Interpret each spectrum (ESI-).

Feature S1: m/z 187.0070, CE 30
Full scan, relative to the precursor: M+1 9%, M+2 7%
79.9573:34%; 80.9651:8% = HO3S-; 82.9542:3%; 93.0346:5% = C6H5O- (loss of CH2O3S); 107.0502:97% = C7H7O- (loss of SO3)
108.0535:8%; 109.0294:4%; 125.0971:4%; 185.1546:3%; 187.0069:100% = precursor
Annotation: Likely p-Cresol sulfate, Cc1ccc(OS(=O)(=O)O)cc1 (C7H8O4S, [M-H]-). Class: Organic sulfuric acids and derivatives. Estimated probability 0.73. RT 44 s.
Candidates for C7H8O4S [M-H]-, with the chance of each: p-Cresol sulfate, Cc1ccc(OS(=O)(=O)O)cc1 0.73; o-cresol sulfate, Cc1ccccc1OS(=O)(=O)O 0.05; other 0.22

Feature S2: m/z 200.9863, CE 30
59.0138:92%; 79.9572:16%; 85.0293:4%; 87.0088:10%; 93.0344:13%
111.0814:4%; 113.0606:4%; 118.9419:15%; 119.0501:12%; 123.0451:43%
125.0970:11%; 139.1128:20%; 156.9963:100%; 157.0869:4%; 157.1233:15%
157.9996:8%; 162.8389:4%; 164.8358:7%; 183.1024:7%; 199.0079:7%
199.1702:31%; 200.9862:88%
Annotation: C7H5O5S-; most likely C7H6O5S as [M-H]-. No structure assigned. The spectrum may be mixed. RT 46 s.

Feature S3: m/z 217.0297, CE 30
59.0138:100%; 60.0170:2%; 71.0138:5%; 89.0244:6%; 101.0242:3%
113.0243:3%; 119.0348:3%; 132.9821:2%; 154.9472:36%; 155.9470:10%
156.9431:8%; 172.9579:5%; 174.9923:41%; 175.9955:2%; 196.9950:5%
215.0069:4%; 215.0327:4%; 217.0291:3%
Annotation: Small ions: 89.0244 C3H5O3-, 71.0138 C3H3O2-, 59.0138 C2H3O2-. No confident formula. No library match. The spectrum may be mixed. RT 56 s.

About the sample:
Sample origin: Homo sapiens
MS platform: Thermo Q Exactive Orbitrap
Material: blood serum
Clinical group: treatment-resistant depression
This injection: chromatography: Reversed phase; ACQUITY UPLC BEH C18 (50 x 2.1 mm, 1.7 µm); sample source: Blood serum; treatment: D
Project: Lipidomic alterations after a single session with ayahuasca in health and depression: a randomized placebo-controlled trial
